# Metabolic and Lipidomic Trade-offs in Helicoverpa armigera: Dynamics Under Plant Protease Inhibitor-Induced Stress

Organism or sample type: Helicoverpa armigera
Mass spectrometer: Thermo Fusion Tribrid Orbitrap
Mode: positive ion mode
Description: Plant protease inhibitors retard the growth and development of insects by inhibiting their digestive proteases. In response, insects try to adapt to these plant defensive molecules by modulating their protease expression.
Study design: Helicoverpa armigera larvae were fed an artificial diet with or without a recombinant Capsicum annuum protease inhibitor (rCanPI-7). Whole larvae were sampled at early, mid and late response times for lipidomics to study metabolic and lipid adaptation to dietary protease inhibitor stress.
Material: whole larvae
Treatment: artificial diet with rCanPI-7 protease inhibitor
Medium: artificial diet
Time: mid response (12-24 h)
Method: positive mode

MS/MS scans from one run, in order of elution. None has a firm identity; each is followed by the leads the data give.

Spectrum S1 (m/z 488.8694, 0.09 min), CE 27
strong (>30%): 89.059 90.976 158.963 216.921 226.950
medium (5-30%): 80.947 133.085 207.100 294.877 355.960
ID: Reads as inorganic or metal-containing ion. The spectrum may be mixed.

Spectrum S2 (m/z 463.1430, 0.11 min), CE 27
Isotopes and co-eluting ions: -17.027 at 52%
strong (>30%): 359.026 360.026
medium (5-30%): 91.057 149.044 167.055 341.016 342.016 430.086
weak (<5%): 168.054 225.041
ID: Reads as siloxane background ion. A better scan would help confirm this.

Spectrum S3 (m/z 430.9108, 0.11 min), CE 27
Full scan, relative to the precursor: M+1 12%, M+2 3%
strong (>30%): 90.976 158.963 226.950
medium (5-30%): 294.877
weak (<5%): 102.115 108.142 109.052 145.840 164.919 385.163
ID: Reads as inorganic or metal-containing ion.

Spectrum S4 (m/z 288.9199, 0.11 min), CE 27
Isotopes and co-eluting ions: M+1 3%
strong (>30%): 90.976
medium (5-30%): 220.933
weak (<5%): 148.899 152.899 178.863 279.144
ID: Reads as inorganic or metal-containing ion. A better scan would help confirm this.

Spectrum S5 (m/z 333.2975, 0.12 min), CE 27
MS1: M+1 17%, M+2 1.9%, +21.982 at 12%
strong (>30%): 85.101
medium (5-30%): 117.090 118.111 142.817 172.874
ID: Likely formula C19H40O4 ([M+H]+, ion C19H41O4+). A better scan would help confirm this.
Peaks: 117.090 C6H13O2+; 85.101 C6H13+

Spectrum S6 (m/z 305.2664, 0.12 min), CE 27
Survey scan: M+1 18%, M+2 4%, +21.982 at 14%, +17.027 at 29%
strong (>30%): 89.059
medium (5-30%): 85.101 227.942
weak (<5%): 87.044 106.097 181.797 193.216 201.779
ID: Likely formula C17H36O4 ([M+H]+, ion C17H37O4+). Class: Organooxygen compounds. A better scan would help confirm this.
Peaks: 87.044 C4H7O2+; 85.101 C6H13+
Possible structures for C17H36O4 [M+H]+ (probability): 2-[2-(2-undecoxyethoxy)ethoxy]ethanol, CCCCCCCCCCCOCCOCCOCCO (37%); 2-[2-[2-(8-methyldecoxy)ethoxy]ethoxy]ethanol, CCC(C)CCCCCCCOCCOCCOCCO (4%); something else (59%)

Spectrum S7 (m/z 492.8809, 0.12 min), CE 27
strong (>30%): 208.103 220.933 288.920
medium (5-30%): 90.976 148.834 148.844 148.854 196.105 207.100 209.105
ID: Reads as inorganic or metal-containing ion. A better scan would help confirm this. The spectrum may be mixed.

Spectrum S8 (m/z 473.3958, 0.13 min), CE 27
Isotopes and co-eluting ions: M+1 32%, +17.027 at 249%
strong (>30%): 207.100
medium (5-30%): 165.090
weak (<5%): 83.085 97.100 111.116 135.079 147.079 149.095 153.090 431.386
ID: Likely alpha-TOCHOPHERYL ACETATE, CC(=O)Oc1c(C)c(C)c2c(c1C)CCC(C)(CCCC(C)CCCC(C)CCCC(C)C)O2 or a close isomer (C31H52O3, [M+H]+). Class: Prenol lipids.
Peaks: 431.386 C29H51O2+ loss of C2H2O; 207.100 C12H15O3+; 165.090 C10H13O2+; 149.095 C10H13O+
Possible structures for C31H52O3 [M+H]+ (probability): alpha-TOCHOPHERYL ACETATE, CC(=O)Oc1c(C)c(C)c2c(c1C)CCC(C)(CCCC(C)CCCC(C)CCCC(C)C)O2 (70%); something else (30%)

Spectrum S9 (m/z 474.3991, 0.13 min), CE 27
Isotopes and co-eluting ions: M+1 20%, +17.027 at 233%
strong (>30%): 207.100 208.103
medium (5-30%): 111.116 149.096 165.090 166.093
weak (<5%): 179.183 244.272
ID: Tentatively alpha-TOCHOPHERYL ACETATE, CC(=O)Oc1c(C)c(C)c2c(c1C)CCC(C)(CCCC(C)CCCC(C)CCCC(C)C)O2 or a related isomer (C31H52O3, [M+H]+). Class: Prenol lipids. The selected precursor is its M+1 isotope peak.

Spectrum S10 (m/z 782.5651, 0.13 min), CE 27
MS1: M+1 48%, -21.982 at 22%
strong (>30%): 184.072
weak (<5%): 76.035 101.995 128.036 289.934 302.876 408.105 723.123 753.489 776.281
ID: Likely formula C44H80NO8P ([M+H]+, ion C44H81NO8P+).
Peaks: 184.072 C5H15NO4P+

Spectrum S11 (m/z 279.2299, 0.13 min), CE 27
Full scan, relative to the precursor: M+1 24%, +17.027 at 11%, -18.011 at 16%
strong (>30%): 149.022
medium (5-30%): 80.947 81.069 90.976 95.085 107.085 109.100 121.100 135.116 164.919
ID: Composition C18H31O2+; not identified further. Some main peaks are unassigned, so the spectrum may be mixed.

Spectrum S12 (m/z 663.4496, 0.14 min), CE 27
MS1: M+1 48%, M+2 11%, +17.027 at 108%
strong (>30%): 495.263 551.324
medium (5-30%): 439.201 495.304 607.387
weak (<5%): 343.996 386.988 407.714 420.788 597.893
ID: Likely Tris(2,4-di-tert-butylphenyl)phosphate, CC(C)(C)c1ccc(OP(=O)(Oc2ccc(C(C)(C)C)cc2C(C)(C)C)Oc2ccc(C(C)(C)C)cc2C(C)(C)C)c(C(C)(C)C)c1 (C42H63O4P, [M+H]+). A better scan would help confirm this.
Peaks: 607.387 C38H56O4P+ loss of C4H8; 551.324 C34H48O4P+; 495.304 C31H44O3P+; 495.263 C30H40O4P+; 439.201 C26H32O4P+
Possible structures for C42H63O4P [M+H]+ (probability): Tris(2,4-di-tert-butylphenyl)phosphate, CC(C)(C)c1ccc(OP(=O)(Oc2ccc(C(C)(C)C)cc2C(C)(C)C)Oc2ccc(C(C)(C)C)cc2C(C)(C)C)c(C(C)(C)C)c1 (74%); tris(3,5-ditert-butylphenyl) phosphate, CC(C)(C)c1cc(OP(=O)(Oc2cc(C(C)(C)C)cc(C(C)(C)C)c2)Oc2cc(C(C)(C)C)cc(C(C)(C)C)c2)cc(C(C)(C)C)c1 (4%); something else (22%)

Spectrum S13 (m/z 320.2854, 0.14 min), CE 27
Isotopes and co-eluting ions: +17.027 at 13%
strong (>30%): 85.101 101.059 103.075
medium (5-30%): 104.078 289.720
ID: Likely formula C18H38O4 ([M+H]+, ion C18H39O4+). The selected precursor is its M+1 isotope peak.

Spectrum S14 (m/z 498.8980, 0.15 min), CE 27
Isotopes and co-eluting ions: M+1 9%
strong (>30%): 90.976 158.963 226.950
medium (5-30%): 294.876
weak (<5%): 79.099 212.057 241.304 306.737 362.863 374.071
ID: Reads as inorganic or metal-containing ion.

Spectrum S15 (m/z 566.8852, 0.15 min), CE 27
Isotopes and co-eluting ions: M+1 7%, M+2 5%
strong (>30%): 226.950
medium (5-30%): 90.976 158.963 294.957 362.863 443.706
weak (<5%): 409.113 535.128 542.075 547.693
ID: Reads as inorganic or metal-containing ion.

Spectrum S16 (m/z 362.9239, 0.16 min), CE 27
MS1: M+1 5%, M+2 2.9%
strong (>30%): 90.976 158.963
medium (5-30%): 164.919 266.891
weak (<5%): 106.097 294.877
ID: Reads as inorganic or metal-containing ion.

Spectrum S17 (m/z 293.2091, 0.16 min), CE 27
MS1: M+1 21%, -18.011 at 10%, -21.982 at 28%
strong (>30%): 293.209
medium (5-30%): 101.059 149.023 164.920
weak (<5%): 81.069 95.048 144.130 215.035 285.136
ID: Ion formula probably C18H29O3+. A better scan would help confirm this.

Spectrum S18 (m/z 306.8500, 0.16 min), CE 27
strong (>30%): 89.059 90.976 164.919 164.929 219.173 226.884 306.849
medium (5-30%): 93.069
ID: Reads as inorganic or metal-containing ion. A better scan would help confirm this. The spectrum may be mixed.

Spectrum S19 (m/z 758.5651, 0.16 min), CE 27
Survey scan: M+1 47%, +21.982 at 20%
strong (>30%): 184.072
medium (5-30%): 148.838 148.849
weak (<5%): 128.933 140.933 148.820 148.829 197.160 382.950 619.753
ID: Likely formula C42H80NO8P ([M+H]+, ion C42H81NO8P+).
Peaks: 184.072 C5H15NO4P+

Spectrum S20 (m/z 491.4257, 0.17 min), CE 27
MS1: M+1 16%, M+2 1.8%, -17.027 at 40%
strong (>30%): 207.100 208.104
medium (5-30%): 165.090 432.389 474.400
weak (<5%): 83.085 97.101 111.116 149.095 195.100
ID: Tentatively alpha-TOCHOPHERYL ACETATE, CC(=O)Oc1c(C)c(C)c2c(c1C)CCC(C)(CCCC(C)CCCC(C)CCCC(C)C)O2 or a related isomer (C31H52O3, [M+NH4]+). Class: Prenol lipids. The selected precursor is its M+1 isotope peak.

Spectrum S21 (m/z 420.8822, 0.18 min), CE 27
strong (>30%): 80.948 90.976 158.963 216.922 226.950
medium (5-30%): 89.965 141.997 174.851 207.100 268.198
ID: Reads as inorganic or metal-containing ion.

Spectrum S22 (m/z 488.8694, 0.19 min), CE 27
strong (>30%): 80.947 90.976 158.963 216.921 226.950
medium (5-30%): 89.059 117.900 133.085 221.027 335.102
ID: Reads as inorganic or metal-containing ion. The spectrum may be mixed.

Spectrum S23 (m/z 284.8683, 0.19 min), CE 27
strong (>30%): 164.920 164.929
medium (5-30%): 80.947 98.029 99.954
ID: Reads as inorganic or metal-containing ion. A better scan would help confirm this. The spectrum may be mixed.

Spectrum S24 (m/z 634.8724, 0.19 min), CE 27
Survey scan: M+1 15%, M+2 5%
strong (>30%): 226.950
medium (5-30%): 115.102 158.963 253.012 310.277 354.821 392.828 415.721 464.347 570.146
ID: Reads as inorganic or metal-containing ion.

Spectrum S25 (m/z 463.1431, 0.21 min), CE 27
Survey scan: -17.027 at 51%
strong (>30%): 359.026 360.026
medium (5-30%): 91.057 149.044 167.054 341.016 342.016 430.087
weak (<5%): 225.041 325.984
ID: Reads as siloxane background ion. A better scan would help confirm this.

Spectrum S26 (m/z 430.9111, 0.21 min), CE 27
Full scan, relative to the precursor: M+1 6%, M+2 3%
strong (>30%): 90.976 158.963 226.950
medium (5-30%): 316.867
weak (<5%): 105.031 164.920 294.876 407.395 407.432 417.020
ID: Reads as inorganic or metal-containing ion.

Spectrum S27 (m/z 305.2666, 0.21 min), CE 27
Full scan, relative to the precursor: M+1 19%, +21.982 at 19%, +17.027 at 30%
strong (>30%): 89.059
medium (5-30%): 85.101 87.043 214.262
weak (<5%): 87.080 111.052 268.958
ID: Tentatively 2-[2-(2-undecoxyethoxy)ethoxy]ethanol, CCCCCCCCCCCOCCOCCOCCO or a related isomer (C17H36O4, [M+H]+). Class: Organooxygen compounds. A better scan would help confirm this.
Peaks: 87.080 C5H11O+; 87.043 C4H7O2+; 85.101 C6H13+
Possible structures for C17H36O4 [M+H]+ (probability): 2-[2-(2-undecoxyethoxy)ethoxy]ethanol, CCCCCCCCCCCOCCOCCOCCO (59%); something else (41%)

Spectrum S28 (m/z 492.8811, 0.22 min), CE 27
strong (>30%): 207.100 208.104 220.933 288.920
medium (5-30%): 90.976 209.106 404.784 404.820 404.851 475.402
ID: Reads as inorganic or metal-containing ion. A better scan would help confirm this. The spectrum may be mixed.

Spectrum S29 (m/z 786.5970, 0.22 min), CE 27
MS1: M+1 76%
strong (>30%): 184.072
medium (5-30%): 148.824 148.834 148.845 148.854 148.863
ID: Ion formula probably C44H85NO8P+.
Peaks: 184.072 C5H15NO4P+

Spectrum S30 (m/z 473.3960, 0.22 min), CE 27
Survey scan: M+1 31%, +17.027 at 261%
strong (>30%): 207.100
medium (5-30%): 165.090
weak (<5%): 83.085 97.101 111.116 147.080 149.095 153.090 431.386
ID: Likely alpha-TOCHOPHERYL ACETATE, CC(=O)Oc1c(C)c(C)c2c(c1C)CCC(C)(CCCC(C)CCCC(C)CCCC(C)C)O2 or a close isomer (C31H52O3, [M+H]+). Class: Prenol lipids.
Peaks: 207.100 C12H15O3+; 165.090 C10H13O2+; 111.116 C8H15+; 97.101 C7H13+
Possible structures for C31H52O3 [M+H]+ (probability): alpha-TOCHOPHERYL ACETATE, CC(=O)Oc1c(C)c(C)c2c(c1C)CCC(C)(CCCC(C)CCCC(C)CCCC(C)C)O2 (70%); something else (30%)

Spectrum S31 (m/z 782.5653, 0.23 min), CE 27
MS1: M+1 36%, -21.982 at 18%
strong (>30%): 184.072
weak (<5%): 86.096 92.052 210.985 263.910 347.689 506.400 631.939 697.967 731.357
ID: Likely formula C44H80NO8P ([M+H]+, ion C44H81NO8P+).
Peaks: 184.072 C5H15NO4P+

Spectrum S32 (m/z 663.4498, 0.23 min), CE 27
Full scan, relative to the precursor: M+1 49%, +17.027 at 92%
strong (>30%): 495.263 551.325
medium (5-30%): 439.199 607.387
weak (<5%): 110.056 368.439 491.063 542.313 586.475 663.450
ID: Likely Tris(2,4-di-tert-butylphenyl)phosphate, CC(C)(C)c1ccc(OP(=O)(Oc2ccc(C(C)(C)C)cc2C(C)(C)C)Oc2ccc(C(C)(C)C)cc2C(C)(C)C)c(C(C)(C)C)c1 (C42H63O4P, [M+H]+). A better scan would help confirm this.
Peaks: 663.450 precursor; 607.387 C38H56O4P+ loss of C4H8; 551.325 C34H48O4P+; 495.263 C30H40O4P+; 439.199 C26H32O4P+
Possible structures for C42H63O4P [M+H]+ (probability): Tris(2,4-di-tert-butylphenyl)phosphate, CC(C)(C)c1ccc(OP(=O)(Oc2ccc(C(C)(C)C)cc2C(C)(C)C)Oc2ccc(C(C)(C)C)cc2C(C)(C)C)c(C(C)(C)C)c1 (73%); tris(3,5-ditert-butylphenyl) phosphate, CC(C)(C)c1cc(OP(=O)(Oc2cc(C(C)(C)C)cc(C(C)(C)C)c2)Oc2cc(C(C)(C)C)cc(C(C)(C)C)c2)cc(C(C)(C)C)c1 (4%); something else (23%)

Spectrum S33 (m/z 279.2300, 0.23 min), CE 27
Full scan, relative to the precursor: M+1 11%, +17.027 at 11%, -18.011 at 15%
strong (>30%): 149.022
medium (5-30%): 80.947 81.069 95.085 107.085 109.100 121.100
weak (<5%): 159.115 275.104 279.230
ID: Composition C18H31O2+; not identified further. Some main peaks are unassigned, so the spectrum may be mixed.

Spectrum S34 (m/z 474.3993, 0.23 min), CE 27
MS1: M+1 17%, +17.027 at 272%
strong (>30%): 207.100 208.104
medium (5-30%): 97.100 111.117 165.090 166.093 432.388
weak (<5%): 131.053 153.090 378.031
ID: Tentatively alpha-TOCHOPHERYL ACETATE, CC(=O)Oc1c(C)c(C)c2c(c1C)CCC(C)(CCCC(C)CCCC(C)CCCC(C)C)O2 or a related isomer (C31H52O3, [M+H]+). Class: Prenol lipids. The selected precursor is its M+1 isotope peak.
